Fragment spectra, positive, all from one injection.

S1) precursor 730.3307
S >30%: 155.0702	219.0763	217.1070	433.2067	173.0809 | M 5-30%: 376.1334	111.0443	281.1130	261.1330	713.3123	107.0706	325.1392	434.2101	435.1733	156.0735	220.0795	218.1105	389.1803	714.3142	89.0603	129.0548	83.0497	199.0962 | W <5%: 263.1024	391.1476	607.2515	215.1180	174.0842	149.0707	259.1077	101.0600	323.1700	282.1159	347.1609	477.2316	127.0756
Formula candidates: C40H48N3O10+, score 0.12. By mass alone: 107.0706 C4H11O3+, 89.0603 C4H9O2+. Elutes at 4.9 min.

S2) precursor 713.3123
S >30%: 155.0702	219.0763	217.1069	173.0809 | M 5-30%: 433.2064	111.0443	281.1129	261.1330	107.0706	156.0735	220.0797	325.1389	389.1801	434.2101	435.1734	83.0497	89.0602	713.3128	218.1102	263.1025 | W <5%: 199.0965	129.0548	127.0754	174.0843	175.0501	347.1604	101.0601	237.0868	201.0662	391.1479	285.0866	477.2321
By mass alone: 107.0706 C4H11O3+, 89.0602 C4H9O2+. Elutes at 4.9 min.

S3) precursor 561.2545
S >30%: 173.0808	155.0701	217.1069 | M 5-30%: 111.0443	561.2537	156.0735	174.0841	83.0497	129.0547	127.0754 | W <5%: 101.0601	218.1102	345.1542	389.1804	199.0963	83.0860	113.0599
Tentative composition C26H41O13+. Another ion of the same compound would help confirm this. (p = 0.73). Elutes at 4.9 min.
Peak formulas, by exact mass: 561.2537 C26H41O13+ precursor; 389.1804 C18H29O9+; 345.1542 C16H25O8+; 217.1069 C10H17O5+; 173.0808 C8H13O4+; 129.0547 C6H9O3+; 127.0754 C7H11O2+; 111.0443 C6H7O2+; 101.0601 C5H9O2+; 83.0497 C5H7O+

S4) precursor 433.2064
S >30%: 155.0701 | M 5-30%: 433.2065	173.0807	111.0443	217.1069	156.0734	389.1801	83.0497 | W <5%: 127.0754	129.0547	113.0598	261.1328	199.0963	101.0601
Tentatively 1,4,7,14,17,20-hexaoxacyclohexacosane-8,13,21,26-tetrone, O=C1CCCCC(=O)OCCOCCOC(=O)CCCCC(=O)OCCOCCO1 (C20H32O10, [M+H]+). Likely class: Carboxylic acids and derivatives. (p = 0.67). Elutes at 4.9 min.
Possible structures for C20H32O10 [M+H]+ (probability): 67% 1,4,7,14,17,20-hexaoxacyclohexacosane-8,13,21,26-tetrone, O=C1CCCCC(=O)OCCOCCOC(=O)CCCCC(=O)OCCOCCO1; 33% something else
Peak formulas, by exact mass: 433.2065 C20H33O10+ precursor; 389.1801 C18H29O9+; 217.1069 C10H17O5+; 173.0807 C8H13O4+; 127.0754 C7H11O2+; 111.0443 C6H7O2+; 83.0497 C5H7O+

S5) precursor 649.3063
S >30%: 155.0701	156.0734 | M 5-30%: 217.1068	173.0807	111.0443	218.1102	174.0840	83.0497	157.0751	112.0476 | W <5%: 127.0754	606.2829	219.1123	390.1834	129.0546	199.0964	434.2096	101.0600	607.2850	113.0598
Tentative composition C30H49O15+. (p = 0.66). Elutes at 4.9 min.
Possible structures for C30H48O15 [M+H]+ (probability): 22% O=C1CCCCC(=O)OCCOCCOC(=O)CCCCC(=O)OCCOCCOC(=O)CCCCC(=O)OCCOCCO1 (in silico); 78% something else
Peak formulas, by exact mass: 218.1102 C17H14+•; 217.1068 C10H17O5+; 173.0807 C8H13O4+; 127.0754 C7H11O2+; 111.0443 C6H7O2+; 83.0497 C5H7O+

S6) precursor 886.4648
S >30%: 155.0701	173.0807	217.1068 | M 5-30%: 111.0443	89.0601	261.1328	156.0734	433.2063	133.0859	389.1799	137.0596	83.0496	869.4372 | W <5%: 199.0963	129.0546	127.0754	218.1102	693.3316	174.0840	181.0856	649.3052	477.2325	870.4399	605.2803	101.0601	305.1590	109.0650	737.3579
Tentative composition C40H72NO20+. (p = 0.84). Elutes at 5.0 min.
Peak formulas, by exact mass: 869.4372 C40H69O20+; 433.2063 C20H33O10+; 389.1799 C18H29O9+; 261.1328 C12H21O6+; 217.1068 C10H17O5+; 199.0963 C10H15O4+; 173.0807 C8H13O4+; 137.0596 C8H9O2+; 111.0443 C6H7O2+; 89.0601 C4H9O2+; 83.0496 C5H7O+

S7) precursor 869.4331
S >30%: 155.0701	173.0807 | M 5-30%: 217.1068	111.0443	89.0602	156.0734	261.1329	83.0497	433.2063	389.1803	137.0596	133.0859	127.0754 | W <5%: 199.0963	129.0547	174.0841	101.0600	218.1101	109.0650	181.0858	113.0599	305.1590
Tentative composition C40H69O20+. Another ion of the same compound would help confirm this. (p = 0.70). Elutes at 5.0 min.
Peak formulas, by exact mass: 433.2063 C20H33O10+; 389.1803 C18H29O9+; 261.1329 C12H21O6+; 217.1068 C10H17O5+; 199.0963 C10H15O4+; 173.0807 C8H13O4+; 137.0596 C8H9O2+; 129.0547 C6H9O3+; 127.0754 C7H11O2+; 111.0443 C6H7O2+; 89.0602 C4H9O2+; 83.0497 C5H7O+

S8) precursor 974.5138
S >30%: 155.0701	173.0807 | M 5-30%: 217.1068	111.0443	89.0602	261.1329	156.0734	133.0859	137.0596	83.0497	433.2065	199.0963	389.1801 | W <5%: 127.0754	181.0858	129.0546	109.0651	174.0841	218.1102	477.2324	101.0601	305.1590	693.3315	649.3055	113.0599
Tentative composition C44H80NO22+. (p = 0.85). Elutes at 5.0 min.
Peak formulas, by exact mass: 433.2065 C20H33O10+; 389.1801 C18H29O9+; 261.1329 C12H21O6+; 217.1068 C10H17O5+; 199.0963 C10H15O4+; 181.0858 C10H13O3+; 173.0807 C8H13O4+; 137.0596 C8H9O2+; 127.0754 C7H11O2+; 111.0443 C6H7O2+; 89.0602 C4H9O2+; 83.0497 C5H7O+

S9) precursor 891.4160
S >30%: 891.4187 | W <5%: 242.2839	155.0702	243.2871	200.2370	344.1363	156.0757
Tentative composition C40H68NaO20+. Another ion of the same compound would help confirm this. Elutes at 5.0 min.

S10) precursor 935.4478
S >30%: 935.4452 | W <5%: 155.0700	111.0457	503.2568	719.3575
Tentative composition C44H71O21+. (p = 0.51). Elutes at 5.0 min.
Peak formulas, by exact mass: 935.4452 C44H71O21+ precursor; 503.2568 C35H35O3+

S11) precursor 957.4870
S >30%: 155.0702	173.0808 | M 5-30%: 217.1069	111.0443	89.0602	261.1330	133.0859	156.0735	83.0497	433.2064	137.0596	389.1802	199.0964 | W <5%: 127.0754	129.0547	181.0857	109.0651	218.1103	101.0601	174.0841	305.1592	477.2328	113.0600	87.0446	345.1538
Tentative composition C44H77O22+. Another ion of the same compound would help confirm this. (p = 0.80). Elutes at 5.0 min.
Peak formulas, by exact mass: 433.2064 C20H33O10+; 389.1802 C18H29O9+; 261.1330 C12H21O6+; 217.1069 C10H17O5+; 199.0964 C10H15O4+; 173.0808 C8H13O4+; 137.0596 C8H9O2+; 129.0547 C6H9O3+; 127.0754 C7H11O2+; 111.0443 C6H7O2+; 89.0602 C4H9O2+; 83.0497 C5H7O+

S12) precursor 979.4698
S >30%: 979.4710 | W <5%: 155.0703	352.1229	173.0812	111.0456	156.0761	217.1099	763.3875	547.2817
Tentative composition C44H76NaO22+. Another ion of the same compound would help confirm this. (p = 0.83). Elutes at 5.0 min.
Peak formulas, by exact mass: 979.4710 C44H76NaO22+ precursor; 173.0812 C8H13O4+; 111.0456 C6H7O2+

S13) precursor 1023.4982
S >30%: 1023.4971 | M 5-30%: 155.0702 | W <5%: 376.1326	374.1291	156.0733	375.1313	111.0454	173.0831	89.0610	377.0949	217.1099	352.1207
By mass alone: 111.0454 C6H7O2+, 89.0610 C4H9O2+. Often a marker: 89.0610 (polyethylene glycol unit); isomers are possible. Elutes at 5.0 min.

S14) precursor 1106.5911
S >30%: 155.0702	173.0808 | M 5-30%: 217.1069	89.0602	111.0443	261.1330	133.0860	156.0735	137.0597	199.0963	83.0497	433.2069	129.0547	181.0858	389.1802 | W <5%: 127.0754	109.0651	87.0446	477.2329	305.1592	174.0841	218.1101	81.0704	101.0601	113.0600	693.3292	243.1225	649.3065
Ion C50H92NO25+, likely [M+NH4]+ of C50H88O25; structure open. (p = 0.77). Elutes at 5.0 min.
Peak formulas, by exact mass: 433.2069 C20H33O10+; 389.1802 C18H29O9+; 261.1330 C12H21O6+; 217.1069 C10H17O5+; 199.0963 C10H15O4+; 181.0858 C10H13O3+; 173.0808 C8H13O4+; 137.0597 C8H9O2+; 129.0547 C6H9O3+; 127.0754 C7H11O2+; 111.0443 C6H7O2+; 109.0651 C7H9O+; 89.0602 C4H9O2+; 87.0446 C4H7O2+; 83.0497 C5H7O+

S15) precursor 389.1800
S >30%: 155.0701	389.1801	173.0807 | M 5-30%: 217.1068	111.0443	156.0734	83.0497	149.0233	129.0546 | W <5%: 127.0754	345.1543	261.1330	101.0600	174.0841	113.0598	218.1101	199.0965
Tentatively 1,4,7,14,17-pentaoxacyclotricosane-8,13,18,23-tetrone, O=C1CCCCC(=O)OCCOC(=O)CCCCC(=O)OCCOCCO1 (C18H28O9, [M+H]+). (p = 0.65). Elutes at 5.0 min.
Possible structures for C18H28O9 [M+H]+ (probability): 65% 1,4,7,14,17-pentaoxacyclotricosane-8,13,18,23-tetrone, O=C1CCCCC(=O)OCCOC(=O)CCCCC(=O)OCCOCCO1; 35% something else
Peak formulas, by exact mass: 389.1801 C18H29O9+ precursor; 345.1543 C16H25O8+; 261.1330 C12H21O6+; 217.1068 C10H17O5+; 173.0807 C8H13O4+; 149.0233 C8H5O3+; 129.0546 C6H9O3+; 127.0754 C7H11O2+; 111.0443 C6H7O2+; 83.0497 C5H7O+

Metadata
Species: Homo sapiens
Instrument: Q Exactive
Preparation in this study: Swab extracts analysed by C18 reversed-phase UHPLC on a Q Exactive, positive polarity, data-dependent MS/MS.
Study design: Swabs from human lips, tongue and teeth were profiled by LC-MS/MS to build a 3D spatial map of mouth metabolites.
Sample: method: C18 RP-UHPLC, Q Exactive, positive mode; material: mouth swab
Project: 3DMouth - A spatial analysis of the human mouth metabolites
